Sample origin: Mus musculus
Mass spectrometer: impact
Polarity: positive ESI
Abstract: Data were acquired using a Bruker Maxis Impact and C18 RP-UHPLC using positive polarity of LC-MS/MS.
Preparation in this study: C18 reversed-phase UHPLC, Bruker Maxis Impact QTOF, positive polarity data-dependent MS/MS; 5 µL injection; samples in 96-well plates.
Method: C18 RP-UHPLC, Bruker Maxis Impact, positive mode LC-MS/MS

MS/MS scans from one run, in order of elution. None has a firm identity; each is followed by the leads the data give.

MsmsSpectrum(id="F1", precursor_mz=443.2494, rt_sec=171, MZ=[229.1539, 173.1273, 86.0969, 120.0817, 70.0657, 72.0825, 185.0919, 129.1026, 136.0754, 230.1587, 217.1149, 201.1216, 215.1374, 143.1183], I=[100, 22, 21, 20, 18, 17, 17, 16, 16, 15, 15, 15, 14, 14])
Likely formula C20H34N4O7 ([M+H]+, ion C20H35N4O7+). (p = 0.88).
Assigned peaks: m/z 70.0657 C4H8N+ | m/z 86.0969 C5H12N+ | m/z 136.0754 C8H10NO+ | m/z 143.1183 C7H15N2O+ | m/z 173.1273 C8H17N2O2+ | m/z 185.0919 C8H13N2O3+ | m/z 229.1539 C11H21N2O3+
Ranked candidates for C20H34N4O7 [M+H]+: CCC(C)C(NC(=O)C1CCCN1C(=O)C(CC(=O)O)NC(=O)C(N)C(C)C)C(=O)O (in silico) (0.07) | CC(C)CC(NC(=O)C1CCCN1C(=O)C(CC(=O)O)NC(=O)C(N)C(C)C)C(=O)O (in silico) (0.06) | none of these (0.87)

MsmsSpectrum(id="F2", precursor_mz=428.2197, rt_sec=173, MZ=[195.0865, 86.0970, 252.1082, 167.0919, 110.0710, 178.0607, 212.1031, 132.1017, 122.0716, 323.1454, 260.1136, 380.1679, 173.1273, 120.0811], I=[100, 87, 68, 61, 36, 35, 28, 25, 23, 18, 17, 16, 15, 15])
Low-mass fragments fit 132.1017 C6H14NO2+, 110.0710 C5H8N3+. Often a marker: 110.0710 (histidine immonium); isomers are possible. Formula: undetermined. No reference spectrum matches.

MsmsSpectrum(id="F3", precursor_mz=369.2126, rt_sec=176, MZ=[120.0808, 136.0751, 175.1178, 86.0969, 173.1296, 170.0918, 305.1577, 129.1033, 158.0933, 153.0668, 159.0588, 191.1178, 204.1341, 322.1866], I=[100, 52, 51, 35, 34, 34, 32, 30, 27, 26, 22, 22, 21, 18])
Low-mass fragments fit 170.0918 C7H12N3O2+, 86.0969 C5H12N+. Often a marker: 86.0969 (leucine or isoleucine immonium); isomers are possible. Formula: undetermined. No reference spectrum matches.

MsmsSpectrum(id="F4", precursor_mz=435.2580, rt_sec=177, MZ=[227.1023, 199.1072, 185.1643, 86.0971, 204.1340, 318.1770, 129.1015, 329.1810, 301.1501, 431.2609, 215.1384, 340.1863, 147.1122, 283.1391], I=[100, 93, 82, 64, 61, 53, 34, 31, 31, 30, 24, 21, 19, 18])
Low-mass fragments fit 147.1122 C6H15N2O2+. Formula: undetermined. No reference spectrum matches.

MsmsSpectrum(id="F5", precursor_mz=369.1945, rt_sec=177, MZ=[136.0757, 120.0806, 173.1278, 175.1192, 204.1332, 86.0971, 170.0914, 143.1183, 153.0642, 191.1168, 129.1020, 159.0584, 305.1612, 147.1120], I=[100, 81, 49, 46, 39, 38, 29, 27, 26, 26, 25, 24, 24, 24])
Low-mass fragments fit 147.1120 C6H15N2O2+, 143.1183 C7H15N2O+, 136.0757 C8H10NO+. Often a marker: 136.0757 (tyrosine immonium); isomers are possible. Formula: undetermined. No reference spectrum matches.

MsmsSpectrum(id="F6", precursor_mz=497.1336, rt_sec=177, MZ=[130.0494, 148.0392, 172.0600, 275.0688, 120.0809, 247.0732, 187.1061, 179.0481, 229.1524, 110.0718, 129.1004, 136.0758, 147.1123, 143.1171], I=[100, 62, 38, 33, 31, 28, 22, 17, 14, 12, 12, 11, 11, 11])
Tentative composition C20H25N4O9S+. (p = 0.65).
Assigned peaks: m/z 110.0718 C5H8N3+ | m/z 130.0494 C5H8NO3+ | m/z 136.0758 C8H10NO+ | m/z 143.1171 C7H15N2O+ | m/z 147.1123 C6H15N2O2+ | m/z 148.0392 C8H6NO2+ | m/z 172.0600 C7H10NO4+ | m/z 247.0732 C15H9N3O+•

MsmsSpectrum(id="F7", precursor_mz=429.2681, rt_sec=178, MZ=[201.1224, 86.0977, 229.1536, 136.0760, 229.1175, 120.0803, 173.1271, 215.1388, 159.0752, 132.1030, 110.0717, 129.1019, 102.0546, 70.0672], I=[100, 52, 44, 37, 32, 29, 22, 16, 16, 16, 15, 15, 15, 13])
Tentative composition C20H37N4O6+. (p = 0.90).
Assigned peaks: m/z 102.0546 C4H8NO2+ | m/z 110.0717 C5H8N3+ | m/z 136.0760 C8H10NO+ | m/z 201.1224 C9H17N2O3+ | m/z 215.1388 C10H19N2O3+ | m/z 229.1175 C10H17N2O4+ | m/z 229.1536 C11H21N2O3+

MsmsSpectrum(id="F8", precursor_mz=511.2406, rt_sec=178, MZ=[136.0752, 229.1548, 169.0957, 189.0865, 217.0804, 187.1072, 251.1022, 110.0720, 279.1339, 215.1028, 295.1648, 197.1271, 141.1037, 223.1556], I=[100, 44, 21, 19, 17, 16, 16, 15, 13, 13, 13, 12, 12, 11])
Formula: undetermined. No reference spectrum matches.

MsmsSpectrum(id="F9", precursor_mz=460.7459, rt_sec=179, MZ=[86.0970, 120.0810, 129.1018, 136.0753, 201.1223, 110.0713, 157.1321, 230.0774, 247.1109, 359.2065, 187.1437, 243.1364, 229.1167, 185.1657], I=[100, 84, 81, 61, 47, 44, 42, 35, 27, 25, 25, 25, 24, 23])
Low-mass fragments fit 136.0753 C8H10NO+, 110.0713 C5H8N3+. Often a marker: 136.0753 (tyrosine immonium), 110.0713 (histidine immonium); isomers are possible. Formula: undetermined. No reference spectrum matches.

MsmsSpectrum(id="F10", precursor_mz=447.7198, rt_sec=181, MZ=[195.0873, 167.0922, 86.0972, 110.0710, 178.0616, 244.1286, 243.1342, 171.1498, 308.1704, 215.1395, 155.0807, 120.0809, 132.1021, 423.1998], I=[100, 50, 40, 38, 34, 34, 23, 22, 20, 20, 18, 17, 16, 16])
Low-mass fragments fit 132.1021 C6H14NO2+, 110.0710 C5H8N3+. Often a marker: 110.0710 (histidine immonium); isomers are possible. Formula: undetermined. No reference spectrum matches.

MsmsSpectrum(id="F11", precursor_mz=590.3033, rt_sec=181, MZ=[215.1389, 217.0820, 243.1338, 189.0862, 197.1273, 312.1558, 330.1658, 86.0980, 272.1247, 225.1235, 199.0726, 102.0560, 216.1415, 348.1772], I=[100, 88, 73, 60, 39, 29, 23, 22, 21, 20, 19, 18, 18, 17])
Tentative composition C25H44N5O11+. (p = 0.60).
Assigned peaks: m/z 189.0862 C7H13N2O4+ | m/z 197.1273 C10H17N2O2+ | m/z 215.1389 C10H19N2O3+ | m/z 217.0820 C8H13N2O5+ | m/z 225.1235 C11H17N2O3+ | m/z 243.1338 C11H19N2O4+ | m/z 272.1247 C11H18N3O5+ | m/z 312.1558 C14H22N3O5+ | m/z 330.1658 C14H24N3O6+

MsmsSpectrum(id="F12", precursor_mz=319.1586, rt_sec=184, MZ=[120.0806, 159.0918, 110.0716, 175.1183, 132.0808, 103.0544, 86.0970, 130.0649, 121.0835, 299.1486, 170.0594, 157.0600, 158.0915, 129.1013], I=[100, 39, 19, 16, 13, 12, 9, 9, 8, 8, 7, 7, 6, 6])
Low-mass fragments fit 159.0918 C10H11N2+, 157.0600 C6H9N2O3+, 132.0808 C9H10N+, 130.0649 C9H8N+, 103.0544 C8H7+. Often a marker: 159.0918 (tryptophan immonium); isomers are possible. Formula: undetermined. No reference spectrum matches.

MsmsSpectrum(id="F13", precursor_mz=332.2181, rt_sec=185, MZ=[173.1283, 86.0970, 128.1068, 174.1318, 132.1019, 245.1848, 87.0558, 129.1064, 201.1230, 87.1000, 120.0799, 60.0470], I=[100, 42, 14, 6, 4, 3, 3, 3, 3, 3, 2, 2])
[M+H]+ of C15H29N3O5; a weak lead is Ser-Ile-Leu, CCC(C)C(NC(=O)C(N)CO)C(=O)NC(CC(C)C)C(=O)O or something close to it. Class: Carboxylic acids and derivatives. (p = 0.51).
Assigned peaks: m/z 86.0970 C5H12N+ | m/z 128.1068 C7H14NO+ | m/z 132.1019 C6H14NO2+ | m/z 173.1283 C8H17N2O2+
Ranked candidates for C15H29N3O5 [M+H]+: Ser-Ile-Ile, CCC(C)C(NC(=O)C(NC(=O)C(N)CO)C(C)CC)C(=O)O (0.16) | Ser-Ile-Leu, CCC(C)C(NC(=O)C(N)CO)C(=O)NC(CC(C)C)C(=O)O (0.10) | Ser-Leu-Leu, CC(C)CC(NC(=O)C(CC(C)C)NC(=O)C(N)CO)C(=O)O (0.04) | Ser-Leu-Ile, CCC(C)C(NC(=O)C(CC(C)C)NC(=O)C(N)CO)C(=O)O (0.04) | none of these (0.66)

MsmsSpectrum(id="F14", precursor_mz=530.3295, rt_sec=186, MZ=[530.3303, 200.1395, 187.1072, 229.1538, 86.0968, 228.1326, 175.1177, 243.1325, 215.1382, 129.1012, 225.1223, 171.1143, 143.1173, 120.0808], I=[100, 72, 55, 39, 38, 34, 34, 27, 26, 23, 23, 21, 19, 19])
Tentative composition C23H44N7O7+. This scan alone may not settle the call. (p = 0.71).
Assigned peaks: m/z 86.0968 C5H12N+ | m/z 143.1173 C7H15N2O+ | m/z 187.1072 C8H15N2O3+ | m/z 200.1395 C9H18N3O2+ | m/z 215.1382 C10H19N2O3+ | m/z 225.1223 C11H17N2O3+ | m/z 228.1326 C8H16N6O2+• | m/z 229.1538 C11H21N2O3+ | m/z 243.1325 C9H17N5O3+• | m/z 530.3303 precursor

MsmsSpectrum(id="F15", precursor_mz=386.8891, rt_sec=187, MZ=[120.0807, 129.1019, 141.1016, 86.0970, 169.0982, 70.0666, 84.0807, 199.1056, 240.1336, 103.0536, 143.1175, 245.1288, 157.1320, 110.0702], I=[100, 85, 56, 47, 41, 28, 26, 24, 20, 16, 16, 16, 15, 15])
Low-mass fragments fit 143.1175 C7H15N2O+, 103.0536 C8H7+, 84.0807 C5H10N+. Often a marker: 84.0807 (lysine or pipecolate immonium); isomers are possible. Formula: undetermined. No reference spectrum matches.
